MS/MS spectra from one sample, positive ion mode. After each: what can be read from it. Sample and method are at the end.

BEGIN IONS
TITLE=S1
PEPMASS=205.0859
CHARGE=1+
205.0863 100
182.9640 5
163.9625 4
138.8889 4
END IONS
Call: Ion formula probably C12H13O3+. Elutes at 6.4 min.

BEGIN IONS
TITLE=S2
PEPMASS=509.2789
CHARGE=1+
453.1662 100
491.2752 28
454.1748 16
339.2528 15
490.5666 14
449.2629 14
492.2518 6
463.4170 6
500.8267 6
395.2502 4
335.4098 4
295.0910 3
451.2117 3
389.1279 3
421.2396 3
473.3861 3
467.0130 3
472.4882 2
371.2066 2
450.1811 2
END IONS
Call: Composition C29H43NaO4P+; not identified further. This ion alone may not settle the call. Elutes at 5.8 min.

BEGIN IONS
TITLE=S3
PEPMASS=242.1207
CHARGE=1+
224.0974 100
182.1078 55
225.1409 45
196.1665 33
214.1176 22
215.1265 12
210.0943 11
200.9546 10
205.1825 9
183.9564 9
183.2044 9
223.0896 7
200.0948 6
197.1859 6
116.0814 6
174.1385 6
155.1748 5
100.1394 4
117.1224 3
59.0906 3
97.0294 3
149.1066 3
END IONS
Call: Neutral losses: CH4O to 210.0943. Fragments with one fitting formula: 116.0814 C4H10N3O+. Elutes at 5.8 min.

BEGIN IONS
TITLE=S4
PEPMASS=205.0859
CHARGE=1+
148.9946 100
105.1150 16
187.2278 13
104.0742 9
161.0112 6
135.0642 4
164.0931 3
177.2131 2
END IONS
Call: Ion formula probably C12H13O3+. This scan alone may not settle the call. Much of the strong signal is not assigned to this ion. Elutes at 6.3 min.

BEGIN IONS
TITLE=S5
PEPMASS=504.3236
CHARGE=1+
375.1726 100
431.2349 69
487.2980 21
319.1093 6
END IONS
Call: Ion formula probably C29H47NO4P+. Confidence 0.59. Elutes at 5.9 min.
Chance of each structure for C29H43O4P [M+NH4]+: CC(C)(C)c1cc2c(c(C(C)(C)C)c1)OP(=O)(O)Oc1c(cc(C(C)(C)C)cc1C(C)(C)C)C2 0.47 | something else 0.53
Peak assignments: 319.1093 C17H20O4P+ | 375.1726 C21H28O4P+ | 431.2349 C25H36O4P+ | 487.2980 C29H44O4P+

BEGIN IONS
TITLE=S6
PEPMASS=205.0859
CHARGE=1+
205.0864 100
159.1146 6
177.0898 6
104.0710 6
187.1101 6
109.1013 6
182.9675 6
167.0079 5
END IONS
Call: Ion formula probably C12H13O3+. This scan alone may not settle the call. Elutes at 6.3 min.

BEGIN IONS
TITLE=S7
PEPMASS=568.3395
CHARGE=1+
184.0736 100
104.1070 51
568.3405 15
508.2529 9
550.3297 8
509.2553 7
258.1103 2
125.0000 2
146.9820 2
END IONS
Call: A weak lead: LPC 22:6, C30H50NO7P, [M+H]+. Confidence 0.56. Elutes at 6.7 min.
Peak assignments: 104.1070 C5H14NO+ | 184.0736 C5H15NO4P+ | 550.3297 C30H49NO6P+ | 568.3405 C30H51NO7P+ precursor

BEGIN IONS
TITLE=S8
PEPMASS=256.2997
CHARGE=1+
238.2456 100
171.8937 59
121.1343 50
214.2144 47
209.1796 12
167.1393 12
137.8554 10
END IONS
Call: Ion formula probably C17H38N+. Much of the strong signal is not assigned to this ion. Elutes at 6.7 min.

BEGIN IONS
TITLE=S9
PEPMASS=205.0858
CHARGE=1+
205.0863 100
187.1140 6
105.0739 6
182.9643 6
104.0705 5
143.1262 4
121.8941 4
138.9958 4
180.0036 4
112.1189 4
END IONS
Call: Ion formula probably C12H13O3+. This scan alone may not settle the call. Elutes at 5.7 min.

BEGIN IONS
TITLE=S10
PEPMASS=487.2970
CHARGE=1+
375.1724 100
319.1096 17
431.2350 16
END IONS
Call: Tentatively CC(C)(C)c1cc2c(c(C(C)(C)C)c1)OP(=O)(O)Oc1c(cc(C(C)(C)C)cc1C(C)(C)C)C2 (C29H43O4P, [M+H]+). Class: Organic phosphoric acids and derivatives. Confidence 0.54. Elutes at 5.9 min.
Chance of each structure for C29H43O4P [M+H]+: CC(C)(C)c1cc2c(c(C(C)(C)C)c1)OP(=O)(O)Oc1c(cc(C(C)(C)C)cc1C(C)(C)C)C2 0.54 | CC(C)(C)c1ccc2c(C(C)(C)C)c1Cc1c(C(C)(C)C)ccc(c1C(C)(C)C)OP(=O)(O)O2 0.04 | COP1(=O)Oc2c(cc(C(C)(C)C)cc2C(C)(C)C)-c2cc(C(C)(C)C)cc(C(C)(C)C)c2O1 0.04 | CC(C)(C)c1cc2c(c(C(C)(C)C)c1)Cc1c(cc(C(C)(C)C)cc1C(C)(C)C)OP(=O)(O)O2 0.04 | something else 0.34
Peak assignments: 319.1096 C17H20O4P+ | 375.1724 C21H28O4P+ | 431.2350 C25H36O4P+

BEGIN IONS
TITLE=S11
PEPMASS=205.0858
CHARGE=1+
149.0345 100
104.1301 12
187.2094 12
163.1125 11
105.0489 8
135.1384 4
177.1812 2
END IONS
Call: Ion formula probably C12H13O3+. This scan alone may not settle the call. Much of the strong signal is not assigned to this ion. Elutes at 6.1 min.

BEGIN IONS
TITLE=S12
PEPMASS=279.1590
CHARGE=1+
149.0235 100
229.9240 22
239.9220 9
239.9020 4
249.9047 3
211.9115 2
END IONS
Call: C16H23O4+; most likely C16H22O4 as [M+H]+. No structure assigned. Class: Benzene and substituted derivatives. This scan alone may not settle the call. Confidence 0.89. Elutes at 5.7 min.
Chance of each structure for C16H22O4 [M+H]+: Dibutyl phthalate, CCCCOC(=O)c1ccccc1C(=O)OCCCC 0.30 | Diisobutyl phthalate, CC(C)COC(=O)c1ccccc1C(=O)OCC(C)C 0.05 | Octyl hydrogen phthalate, CCCCCCCCOC(=O)c1ccccc1C(=O)O 0.04 | something else 0.61
Peak assignments: 149.0235 C8H5O3+

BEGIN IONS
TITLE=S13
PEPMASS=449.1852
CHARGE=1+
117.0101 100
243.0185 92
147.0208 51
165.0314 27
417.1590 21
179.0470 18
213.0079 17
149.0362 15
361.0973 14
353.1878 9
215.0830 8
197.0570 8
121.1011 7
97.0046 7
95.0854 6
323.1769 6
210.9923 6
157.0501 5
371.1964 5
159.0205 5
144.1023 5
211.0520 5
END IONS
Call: Ion formula probably C20H35O7P2+. Confidence 0.58. Elutes at 6.5 min.
Peak assignments: 95.0854 C7H11+ | 97.0046 CH6O3P+ | 121.1011 C9H13+ | 147.0208 C5H8O3P+ | 149.0362 C5H10O3P+ | 157.0501 C7H9O4+ | 159.0205 C6H8O3P+ | 165.0314 C5H10O4P+ | 179.0470 C6H12O4P+ | 210.9923 C5H9O5P2+ | 211.0520 C10H12O3P+ | 213.0079 C5H11O5P2+ | 215.0830 C10H16O3P+ | 243.0185 C6H13O6P2+ | 323.1769 C18H28O3P+ | 353.1878 C19H30O4P+ | 361.0973 C15H23O6P2+ | 417.1590 C19H31O6P2+

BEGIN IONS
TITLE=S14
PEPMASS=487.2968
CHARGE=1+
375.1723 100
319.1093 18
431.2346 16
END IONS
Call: Tentatively CC(C)(C)c1cc2c(c(C(C)(C)C)c1)OP(=O)(O)Oc1c(cc(C(C)(C)C)cc1C(C)(C)C)C2 (C29H43O4P, [M+H]+). Confidence 0.53. Elutes at 5.7 min.
Chance of each structure for C29H43O4P [M+H]+: CC(C)(C)c1cc2c(c(C(C)(C)C)c1)OP(=O)(O)Oc1c(cc(C(C)(C)C)cc1C(C)(C)C)C2 0.53 | CC(C)(C)c1ccc2c(C(C)(C)C)c1Cc1c(C(C)(C)C)ccc(c1C(C)(C)C)OP(=O)(O)O2 0.04 | COP1(=O)Oc2c(cc(C(C)(C)C)cc2C(C)(C)C)-c2cc(C(C)(C)C)cc(C(C)(C)C)c2O1 0.04 | CC(C)(C)c1cc2c(c(C(C)(C)C)c1)Cc1c(cc(C(C)(C)C)cc1C(C)(C)C)OP(=O)(O)O2 0.04 | something else 0.35
Peak assignments: 319.1093 C17H20O4P+ | 375.1723 C21H28O4P+ | 431.2346 C25H36O4P+

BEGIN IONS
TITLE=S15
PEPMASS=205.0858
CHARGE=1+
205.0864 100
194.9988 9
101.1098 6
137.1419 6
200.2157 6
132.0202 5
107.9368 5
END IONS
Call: Ion formula probably C12H13O3+. Elutes at 6.6 min.

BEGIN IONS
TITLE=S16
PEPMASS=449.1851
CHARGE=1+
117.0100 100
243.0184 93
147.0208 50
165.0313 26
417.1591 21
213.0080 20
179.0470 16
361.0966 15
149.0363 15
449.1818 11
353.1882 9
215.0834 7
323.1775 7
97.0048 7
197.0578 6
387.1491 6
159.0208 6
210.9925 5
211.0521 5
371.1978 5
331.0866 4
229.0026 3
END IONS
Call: Ion formula probably C20H35O7P2+. Confidence 0.58. Elutes at 6.4 min.
Peak assignments: 97.0048 CH6O3P+ | 147.0208 C5H8O3P+ | 149.0363 C5H10O3P+ | 159.0208 C6H8O3P+ | 165.0313 C5H10O4P+ | 179.0470 C6H12O4P+ | 210.9925 C5H9O5P2+ | 211.0521 C10H12O3P+ | 213.0080 C5H11O5P2+ | 215.0834 C10H16O3P+ | 243.0184 C6H13O6P2+ | 323.1775 C18H28O3P+ | 331.0866 C14H21O5P2+ | 353.1882 C19H30O4P+ | 361.0966 C15H23O6P2+ | 387.1491 C18H29O5P2+ | 417.1591 C19H31O6P2+ | 449.1818 C20H35O7P2+ precursor

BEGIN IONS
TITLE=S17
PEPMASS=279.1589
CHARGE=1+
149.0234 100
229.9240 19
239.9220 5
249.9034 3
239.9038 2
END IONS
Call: C16H23O4+; most likely C16H22O4 as [M+H]+. No structure assigned. Confidence 0.92. Elutes at 5.9 min.
Chance of each structure for C16H22O4 [M+H]+: Dibutyl phthalate, CCCCOC(=O)c1ccccc1C(=O)OCCCC 0.30 | Diisobutyl phthalate, CC(C)COC(=O)c1ccccc1C(=O)OCC(C)C 0.08 | MEHP, CCCCC(CC)COC(=O)c1ccccc1C(=O)O 0.05 | Octyl hydrogen phthalate, CCCCCCCCOC(=O)c1ccccc1C(=O)O 0.05 | something else 0.52
Peak assignments: 149.0234 C8H5O3+

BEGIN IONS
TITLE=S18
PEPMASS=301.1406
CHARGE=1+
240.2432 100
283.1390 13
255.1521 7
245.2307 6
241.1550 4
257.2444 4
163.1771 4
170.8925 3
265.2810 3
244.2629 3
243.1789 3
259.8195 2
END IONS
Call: Composition C16H22NaO4+; not identified further. This ion alone may not settle the call. Much of the strong signal is not assigned to this ion. Elutes at 6.5 min.

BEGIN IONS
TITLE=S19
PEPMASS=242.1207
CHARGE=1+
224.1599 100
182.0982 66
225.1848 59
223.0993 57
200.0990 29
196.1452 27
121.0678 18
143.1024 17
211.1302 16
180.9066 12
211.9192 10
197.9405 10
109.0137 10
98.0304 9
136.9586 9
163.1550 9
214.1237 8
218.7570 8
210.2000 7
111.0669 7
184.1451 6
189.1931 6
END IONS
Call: Unknown. Elutes at 6.2 min.

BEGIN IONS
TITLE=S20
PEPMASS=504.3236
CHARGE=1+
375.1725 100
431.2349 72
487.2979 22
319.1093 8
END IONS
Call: Ion formula probably C29H47NO4P+. Confidence 0.59. Elutes at 5.7 min.
Chance of each structure for C29H43O4P [M+NH4]+: CC(C)(C)c1cc2c(c(C(C)(C)C)c1)OP(=O)(O)Oc1c(cc(C(C)(C)C)cc1C(C)(C)C)C2 0.47 | something else 0.53
Peak assignments: 319.1093 C17H20O4P+ | 375.1725 C21H28O4P+ | 431.2349 C25H36O4P+ | 487.2979 C29H44O4P+

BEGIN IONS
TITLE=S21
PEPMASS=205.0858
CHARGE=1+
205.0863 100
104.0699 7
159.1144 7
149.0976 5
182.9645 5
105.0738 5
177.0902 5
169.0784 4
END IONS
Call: Ion formula probably C12H13O3+. This scan alone may not settle the call. Elutes at 6.1 min.

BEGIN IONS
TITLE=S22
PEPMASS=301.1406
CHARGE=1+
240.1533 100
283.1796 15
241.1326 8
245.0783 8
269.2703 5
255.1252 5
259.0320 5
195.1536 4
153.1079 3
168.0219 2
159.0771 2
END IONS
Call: Composition C16H22NaO4+; not identified further. This ion alone may not settle the call. Much of the strong signal is not assigned to this ion. Elutes at 6.1 min.

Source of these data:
Source: Homo sapiens
Instrument: LTQ Velos ETD
Material: blood plasma
Method: LC-MS/MS lipidomics, positive mode
Clinical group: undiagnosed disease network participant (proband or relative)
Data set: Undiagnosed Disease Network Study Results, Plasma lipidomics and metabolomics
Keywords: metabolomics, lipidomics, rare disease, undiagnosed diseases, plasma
